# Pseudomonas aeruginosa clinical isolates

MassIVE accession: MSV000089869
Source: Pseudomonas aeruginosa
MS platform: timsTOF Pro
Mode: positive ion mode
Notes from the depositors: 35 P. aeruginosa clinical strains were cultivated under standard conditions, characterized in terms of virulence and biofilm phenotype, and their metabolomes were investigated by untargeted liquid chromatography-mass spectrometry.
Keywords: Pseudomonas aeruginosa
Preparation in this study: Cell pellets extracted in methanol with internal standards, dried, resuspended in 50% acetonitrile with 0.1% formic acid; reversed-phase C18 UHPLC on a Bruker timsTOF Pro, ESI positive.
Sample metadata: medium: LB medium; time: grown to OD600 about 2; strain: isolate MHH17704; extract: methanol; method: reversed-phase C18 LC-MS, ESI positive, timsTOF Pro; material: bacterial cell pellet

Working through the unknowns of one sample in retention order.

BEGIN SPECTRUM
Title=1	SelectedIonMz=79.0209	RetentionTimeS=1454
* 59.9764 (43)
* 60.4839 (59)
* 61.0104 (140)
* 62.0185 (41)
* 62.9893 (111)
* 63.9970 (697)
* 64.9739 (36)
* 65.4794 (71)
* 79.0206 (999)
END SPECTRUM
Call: [M+H]+ of C2H6OS, probably Dimethyl sulfoxide, C[S+](C)[O-]. (p = 0.78).
Peak assignments: 61.0104 C2H5S+ (loss of H2O); 62.9893 CH3OS+ (loss of CH4); 79.0206 precursor
Candidates for C2H6OS [M+H]+, with the chance of each: Dimethyl sulfoxide, C[S+](C)[O-]: 0.78; not listed: 0.22

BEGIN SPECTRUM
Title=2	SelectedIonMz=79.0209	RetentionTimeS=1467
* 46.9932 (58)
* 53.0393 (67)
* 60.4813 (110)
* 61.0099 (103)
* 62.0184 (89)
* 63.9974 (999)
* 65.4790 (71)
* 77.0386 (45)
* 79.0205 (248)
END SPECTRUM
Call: [M+H]+ of C2H6OS, probably Dimethyl sulfoxide, C[S+](C)[O-]. (p = 0.78).
Peak assignments: 61.0099 C2H5S+ (loss of H2O); 79.0205 precursor
Candidates for C2H6OS [M+H]+, with the chance of each: Dimethyl sulfoxide, C[S+](C)[O-]: 0.78; not listed: 0.22

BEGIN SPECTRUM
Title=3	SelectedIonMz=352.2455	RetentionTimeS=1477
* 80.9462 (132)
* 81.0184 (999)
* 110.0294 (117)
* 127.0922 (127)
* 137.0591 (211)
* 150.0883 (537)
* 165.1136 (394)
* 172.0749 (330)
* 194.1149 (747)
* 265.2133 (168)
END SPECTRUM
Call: C18H35NNaO4+; most likely C18H35NO4 as [M+Na]+. No structure assigned. A better scan would help confirm this. (p = 0.72).
Peak assignments: 81.0184 CH5O4+; 137.0591 C8H9O2+; 150.0883 C7H13NNaO+; 194.1149 C9H17NNaO2+; 265.2133 C15H30NaO2+ (loss of C3H5NO2)
Candidates for C18H35NO4 [M+Na]+, with the chance of each: CCCCCCCCC1OOC(CCCCCCCC(N)=O)O1 (in silico): 0.14; not listed: 0.86

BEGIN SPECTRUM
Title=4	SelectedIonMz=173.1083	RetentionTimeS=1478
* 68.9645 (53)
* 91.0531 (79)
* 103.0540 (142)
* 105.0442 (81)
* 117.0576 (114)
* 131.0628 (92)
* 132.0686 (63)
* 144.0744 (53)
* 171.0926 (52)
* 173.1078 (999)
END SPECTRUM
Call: Neutral losses: C3H6 to 131.0628. Low-mass fragments fit 171.0926 C11H11N2+, 103.0540 C8H7+.

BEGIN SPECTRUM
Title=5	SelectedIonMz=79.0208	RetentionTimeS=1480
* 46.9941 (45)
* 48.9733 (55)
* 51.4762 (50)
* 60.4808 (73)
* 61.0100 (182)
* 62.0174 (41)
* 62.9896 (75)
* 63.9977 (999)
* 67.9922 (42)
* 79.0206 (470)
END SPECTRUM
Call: [M+H]+ of C2H6OS, probably Dimethyl sulfoxide, C[S+](C)[O-]. (p = 0.78).
Peak assignments: 46.9941 CH3S+ (loss of CH4O); 61.0100 C2H5S+ (loss of H2O); 62.9896 CH3OS+ (loss of CH4); 79.0206 precursor
Candidates for C2H6OS [M+H]+, with the chance of each: Dimethyl sulfoxide, C[S+](C)[O-]: 0.78; not listed: 0.22

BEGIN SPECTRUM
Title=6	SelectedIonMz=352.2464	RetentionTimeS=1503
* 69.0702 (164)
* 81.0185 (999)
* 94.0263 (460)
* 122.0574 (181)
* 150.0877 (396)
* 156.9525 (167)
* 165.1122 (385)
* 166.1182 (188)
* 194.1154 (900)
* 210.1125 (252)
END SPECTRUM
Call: C18H35NNaO4+; most likely C18H35NO4 as [M+Na]+. No structure assigned. (p = 0.72).
Peak assignments: 69.0702 C5H9+; 81.0185 CH5O4+; 94.0263 C3H5NNaO+; 122.0574 C5H9NNaO+; 165.1122 C7H17O4+; 194.1154 C9H17NNaO2+
Candidates for C18H35NO4 [M+Na]+, with the chance of each: CCCCCCCCC1OOC(CCCCCCCC(N)=O)O1 (in silico): 0.19; not listed: 0.81

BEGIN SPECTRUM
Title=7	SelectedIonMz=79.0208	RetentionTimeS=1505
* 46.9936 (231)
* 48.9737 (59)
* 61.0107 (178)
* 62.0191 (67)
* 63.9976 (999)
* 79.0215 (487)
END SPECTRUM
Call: [M+H]+ of C2H6OS, probably Dimethyl sulfoxide, C[S+](C)[O-]. (p = 0.78).
Peak assignments: 48.9737 HOS+ (loss of C2H6); 61.0107 C2H5S+ (loss of H2O); 79.0215 precursor
Candidates for C2H6OS [M+H]+, with the chance of each: Dimethyl sulfoxide, C[S+](C)[O-]: 0.78; not listed: 0.22

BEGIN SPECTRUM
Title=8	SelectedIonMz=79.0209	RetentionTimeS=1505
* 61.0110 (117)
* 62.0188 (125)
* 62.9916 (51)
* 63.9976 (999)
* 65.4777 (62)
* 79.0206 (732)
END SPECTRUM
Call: [M+H]+ of C2H6OS, probably Dimethyl sulfoxide, C[S+](C)[O-]. (p = 0.78).
Peak assignments: 61.0110 C2H5S+ (loss of H2O); 79.0206 precursor
Candidates for C2H6OS [M+H]+, with the chance of each: Dimethyl sulfoxide, C[S+](C)[O-]: 0.78; not listed: 0.22

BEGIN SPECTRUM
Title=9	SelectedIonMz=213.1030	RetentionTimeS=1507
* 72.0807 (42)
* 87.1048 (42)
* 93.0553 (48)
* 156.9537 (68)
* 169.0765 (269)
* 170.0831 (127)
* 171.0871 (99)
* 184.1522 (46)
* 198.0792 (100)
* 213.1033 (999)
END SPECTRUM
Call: Composition C13H13N2O+; not identified further. A better scan would help confirm this.

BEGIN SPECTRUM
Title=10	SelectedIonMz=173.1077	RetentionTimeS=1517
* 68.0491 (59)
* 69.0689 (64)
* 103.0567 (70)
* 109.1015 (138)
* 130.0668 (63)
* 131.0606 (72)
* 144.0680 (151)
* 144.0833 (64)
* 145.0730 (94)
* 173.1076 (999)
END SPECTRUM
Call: Ion formula probably C11H13N2+.

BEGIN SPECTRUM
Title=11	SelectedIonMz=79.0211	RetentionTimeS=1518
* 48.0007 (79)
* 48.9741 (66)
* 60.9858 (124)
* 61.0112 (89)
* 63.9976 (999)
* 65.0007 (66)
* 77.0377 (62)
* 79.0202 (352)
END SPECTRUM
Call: [M+H]+ of C2H6OS, probably Dimethyl sulfoxide, C[S+](C)[O-]. (p = 0.76).
Peak assignments: 48.9741 HOS+ (loss of C2H6); 61.0112 C2H5S+ (loss of H2O)
Candidates for C2H6OS [M+H]+, with the chance of each: Dimethyl sulfoxide, C[S+](C)[O-]: 0.76; not listed: 0.24

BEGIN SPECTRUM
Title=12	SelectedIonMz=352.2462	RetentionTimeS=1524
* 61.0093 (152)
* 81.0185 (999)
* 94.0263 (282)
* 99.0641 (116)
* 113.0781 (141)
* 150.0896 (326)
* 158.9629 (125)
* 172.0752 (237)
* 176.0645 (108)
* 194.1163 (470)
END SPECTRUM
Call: C18H35NNaO4+; most likely C18H35NO4 as [M+Na]+. No structure assigned. A better scan would help confirm this. (p = 0.72).
Peak assignments: 81.0185 CH5O4+; 94.0263 C3H5NNaO+; 150.0896 C7H13NNaO+; 194.1163 C9H17NNaO2+
Candidates for C18H35NO4 [M+Na]+, with the chance of each: CCCCCCCCC1OOC(CCCCCCCC(N)=O)O1 (in silico): 0.14; not listed: 0.86

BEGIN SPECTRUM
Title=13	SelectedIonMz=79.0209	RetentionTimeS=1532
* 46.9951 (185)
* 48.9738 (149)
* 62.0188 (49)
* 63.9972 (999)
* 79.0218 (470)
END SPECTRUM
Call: [M+H]+ of C2H6OS, probably Dimethyl sulfoxide, C[S+](C)[O-]. (p = 0.78).
Peak assignments: 46.9951 CH3S+ (loss of CH4O); 48.9738 HOS+ (loss of C2H6); 79.0218 precursor
Candidates for C2H6OS [M+H]+, with the chance of each: Dimethyl sulfoxide, C[S+](C)[O-]: 0.78; not listed: 0.22

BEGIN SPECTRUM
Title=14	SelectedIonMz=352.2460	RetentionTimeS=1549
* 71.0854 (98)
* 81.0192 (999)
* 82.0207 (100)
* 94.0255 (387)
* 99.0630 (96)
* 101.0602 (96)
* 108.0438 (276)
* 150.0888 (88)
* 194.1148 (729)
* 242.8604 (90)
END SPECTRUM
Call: C18H35NNaO4+; most likely C18H35NO4 as [M+Na]+. No structure assigned. (p = 0.71).
Peak assignments: 71.0854 C5H11+; 81.0192 CH5O4+; 94.0255 C3H5NNaO+; 101.0602 C5H9O2+; 108.0438 C6H6NO+; 150.0888 C7H13NNaO+; 194.1148 C9H17NNaO2+
Candidates for C18H35NO4 [M+Na]+, with the chance of each: CCCCCCCCC1OOC(CCCCCCCC(N)=O)O1 (in silico): 0.19; not listed: 0.81

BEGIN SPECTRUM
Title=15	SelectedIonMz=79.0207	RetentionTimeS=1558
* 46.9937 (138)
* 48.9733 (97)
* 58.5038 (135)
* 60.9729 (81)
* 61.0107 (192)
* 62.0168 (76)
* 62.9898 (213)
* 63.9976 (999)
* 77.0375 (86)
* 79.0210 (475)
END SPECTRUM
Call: [M+H]+ of C2H6OS, probably Dimethyl sulfoxide, C[S+](C)[O-]. (p = 0.77).
Peak assignments: 61.0107 C2H5S+ (loss of H2O); 62.9898 CH3OS+ (loss of CH4); 79.0210 precursor
Candidates for C2H6OS [M+H]+, with the chance of each: Dimethyl sulfoxide, C[S+](C)[O-]: 0.77; not listed: 0.23

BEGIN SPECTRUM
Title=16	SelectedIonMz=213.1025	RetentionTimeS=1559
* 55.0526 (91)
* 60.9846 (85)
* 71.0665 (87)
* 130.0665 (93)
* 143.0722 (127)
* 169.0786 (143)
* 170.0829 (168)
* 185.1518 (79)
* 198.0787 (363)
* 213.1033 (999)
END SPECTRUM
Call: [M+H]+ of C13H12N2O; a weak lead is Harmine, COc1ccc2c(c1)[nH]c1c(C)nccc12 or something close to it.

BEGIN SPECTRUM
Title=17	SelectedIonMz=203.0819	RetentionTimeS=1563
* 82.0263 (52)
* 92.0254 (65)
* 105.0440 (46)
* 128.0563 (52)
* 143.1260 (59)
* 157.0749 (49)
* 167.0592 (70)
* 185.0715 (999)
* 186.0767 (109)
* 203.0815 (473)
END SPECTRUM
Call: [M+H]+ of C11H10N2O2, probably Vasicinone, O=c1c2ccccc2nc2n1CCC2O. A better scan would help confirm this. (p = 0.83).
Peak assignments: 105.0440 C6H5N2+ (loss of C5H6O2); 185.0715 C11H9N2O+ (loss of H2O); 203.0815 precursor
Candidates for C11H10N2O2 [M+H]+, with the chance of each: Vasicinone, O=c1c2ccccc2nc2n1CCC2O: 0.83; not listed: 0.17

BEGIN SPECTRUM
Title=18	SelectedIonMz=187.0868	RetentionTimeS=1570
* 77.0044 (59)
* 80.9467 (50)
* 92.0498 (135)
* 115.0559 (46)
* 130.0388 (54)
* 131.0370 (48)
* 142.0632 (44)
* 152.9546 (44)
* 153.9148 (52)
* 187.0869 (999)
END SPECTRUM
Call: C11H11N2O+; most likely C11H10N2O as [M+H]+. No structure assigned.

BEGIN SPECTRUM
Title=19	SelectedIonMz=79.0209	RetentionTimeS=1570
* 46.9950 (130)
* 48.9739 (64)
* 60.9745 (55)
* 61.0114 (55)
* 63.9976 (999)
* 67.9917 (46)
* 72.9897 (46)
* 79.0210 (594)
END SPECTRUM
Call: [M+H]+ of C2H6OS, probably Dimethyl sulfoxide, C[S+](C)[O-]. (p = 0.77).
Peak assignments: 46.9950 CH3S+ (loss of CH4O); 48.9739 HOS+ (loss of C2H6); 61.0114 C2H5S+ (loss of H2O); 79.0210 precursor
Candidates for C2H6OS [M+H]+, with the chance of each: Dimethyl sulfoxide, C[S+](C)[O-]: 0.77; not listed: 0.23

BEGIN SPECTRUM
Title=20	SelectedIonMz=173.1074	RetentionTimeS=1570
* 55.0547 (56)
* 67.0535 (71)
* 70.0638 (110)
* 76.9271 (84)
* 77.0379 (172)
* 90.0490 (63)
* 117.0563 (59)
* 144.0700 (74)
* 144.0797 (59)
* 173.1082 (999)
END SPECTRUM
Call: Ion formula probably C11H13N2+.

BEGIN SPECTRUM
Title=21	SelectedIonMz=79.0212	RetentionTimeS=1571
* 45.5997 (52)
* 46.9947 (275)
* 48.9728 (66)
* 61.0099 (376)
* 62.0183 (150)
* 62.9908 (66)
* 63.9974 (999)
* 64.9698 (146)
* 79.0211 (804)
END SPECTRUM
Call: [M+H]+ of C2H6OS, probably Dimethyl sulfoxide, C[S+](C)[O-]. (p = 0.78).
Peak assignments: 46.9947 CH3S+ (loss of CH4O); 61.0099 C2H5S+ (loss of H2O); 62.9908 CH3OS+ (loss of CH4); 79.0211 precursor
Candidates for C2H6OS [M+H]+, with the chance of each: Dimethyl sulfoxide, C[S+](C)[O-]: 0.78; not listed: 0.22

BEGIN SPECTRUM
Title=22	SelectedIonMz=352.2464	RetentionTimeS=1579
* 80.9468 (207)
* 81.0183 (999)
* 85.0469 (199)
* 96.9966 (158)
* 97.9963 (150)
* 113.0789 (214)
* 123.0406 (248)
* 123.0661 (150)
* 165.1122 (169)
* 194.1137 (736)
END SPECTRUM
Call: Ion formula probably C18H35NNaO4+. A better scan would help confirm this.

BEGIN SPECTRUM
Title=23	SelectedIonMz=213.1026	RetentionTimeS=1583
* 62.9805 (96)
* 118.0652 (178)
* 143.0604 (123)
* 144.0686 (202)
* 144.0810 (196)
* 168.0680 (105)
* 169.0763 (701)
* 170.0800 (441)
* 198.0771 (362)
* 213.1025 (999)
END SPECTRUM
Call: [M+H]+ of C13H12N2O, probably Harmine, COc1ccc2c(c1)[nH]c1c(C)nccc12. Likely class: Harmala alkaloids. (p = 0.82).
Peak assignments: 118.0652 C8H8N+ (loss of C5H5NO); 143.0604 C9H7N2+ (loss of C4H6O); 144.0686 C9H8N2+•; 144.0810 C10H10N+ (loss of C3H3NO); 168.0680 C11H8N2+•; 169.0763 C11H9N2+ (loss of C2H4O); 213.1025 precursor
Candidates for C13H12N2O [M+H]+, with the chance of each: Harmine, COc1ccc2c(c1)[nH]c1c(C)nccc12: 0.82; not listed: 0.18

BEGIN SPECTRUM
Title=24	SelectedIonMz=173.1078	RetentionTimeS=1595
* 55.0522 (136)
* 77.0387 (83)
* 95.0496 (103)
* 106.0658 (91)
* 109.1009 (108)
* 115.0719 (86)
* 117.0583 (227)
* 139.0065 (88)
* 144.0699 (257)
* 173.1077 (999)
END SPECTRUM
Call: Ion formula probably C11H13N2+. A better scan would help confirm this.

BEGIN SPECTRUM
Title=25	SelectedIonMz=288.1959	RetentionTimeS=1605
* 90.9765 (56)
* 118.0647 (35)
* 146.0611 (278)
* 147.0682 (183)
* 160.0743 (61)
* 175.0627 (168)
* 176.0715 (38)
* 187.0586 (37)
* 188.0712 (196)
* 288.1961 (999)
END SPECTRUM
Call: Ion formula probably C18H26NO2+. This spectrum alone may not be enough to confirm it. (p = 0.71).
Peak assignments: 118.0647 C8H8N+; 146.0611 C9H8NO+; 147.0682 C9H9NO+•; 175.0627 C10H9NO2+•; 176.0715 C10H10NO2+; 188.0712 C11H10NO2+; 288.1961 precursor

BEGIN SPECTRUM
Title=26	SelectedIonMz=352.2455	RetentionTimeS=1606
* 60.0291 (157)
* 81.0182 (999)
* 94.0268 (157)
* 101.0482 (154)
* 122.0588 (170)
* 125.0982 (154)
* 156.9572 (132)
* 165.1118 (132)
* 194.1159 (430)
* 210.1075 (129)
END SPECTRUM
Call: C18H35NNaO4+; most likely C18H35NO4 as [M+Na]+. No structure assigned. A better scan would help confirm this. (p = 0.72).
Peak assignments: 81.0182 CH5O4+; 94.0268 C3H5NNaO+; 165.1118 C7H17O4+; 194.1159 C9H17NNaO2+
Candidates for C18H35NO4 [M+Na]+, with the chance of each: CCCCCCCCC1OOC(CCCCCCCC(N)=O)O1 (in silico): 0.14; not listed: 0.86

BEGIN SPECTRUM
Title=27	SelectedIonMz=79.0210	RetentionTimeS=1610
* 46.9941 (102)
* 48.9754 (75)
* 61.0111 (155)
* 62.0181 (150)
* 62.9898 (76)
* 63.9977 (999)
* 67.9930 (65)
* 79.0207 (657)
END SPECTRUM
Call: [M+H]+ of C2H6OS, probably Dimethyl sulfoxide, C[S+](C)[O-]. (p = 0.78).
Peak assignments: 46.9941 CH3S+ (loss of CH4O); 61.0111 C2H5S+ (loss of H2O); 62.9898 CH3OS+ (loss of CH4); 79.0207 precursor
Candidates for C2H6OS [M+H]+, with the chance of each: Dimethyl sulfoxide, C[S+](C)[O-]: 0.78; not listed: 0.22

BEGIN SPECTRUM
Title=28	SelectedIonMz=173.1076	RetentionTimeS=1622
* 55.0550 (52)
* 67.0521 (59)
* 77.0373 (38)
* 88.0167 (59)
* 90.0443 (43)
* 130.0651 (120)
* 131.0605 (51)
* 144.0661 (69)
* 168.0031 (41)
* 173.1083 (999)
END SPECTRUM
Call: Composition C11H13N2+; not identified further. A better scan would help confirm this.

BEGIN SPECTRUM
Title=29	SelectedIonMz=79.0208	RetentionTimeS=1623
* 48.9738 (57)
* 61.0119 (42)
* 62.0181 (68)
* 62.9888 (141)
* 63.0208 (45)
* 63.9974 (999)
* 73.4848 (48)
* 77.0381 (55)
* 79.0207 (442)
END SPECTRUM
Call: Ion formula probably C2H7OS+. This spectrum alone may not be enough to confirm it. (p = 0.64).
Peak assignments: 48.9738 HOS+ (loss of C2H6); 79.0207 precursor
Candidates for C2H6OS [M+H]+, with the chance of each: Dimethyl sulfoxide, C[S+](C)[O-]: 0.49; not listed: 0.51

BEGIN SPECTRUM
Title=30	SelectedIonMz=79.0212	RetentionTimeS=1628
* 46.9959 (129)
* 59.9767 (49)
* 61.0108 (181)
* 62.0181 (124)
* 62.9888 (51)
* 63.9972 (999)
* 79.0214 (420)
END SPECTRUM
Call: [M+H]+ of C2H6OS, probably Dimethyl sulfoxide, C[S+](C)[O-]. (p = 0.78).
Peak assignments: 46.9959 CH3S+ (loss of CH4O); 61.0108 C2H5S+ (loss of H2O); 79.0214 precursor
Candidates for C2H6OS [M+H]+, with the chance of each: Dimethyl sulfoxide, C[S+](C)[O-]: 0.78; not listed: 0.22
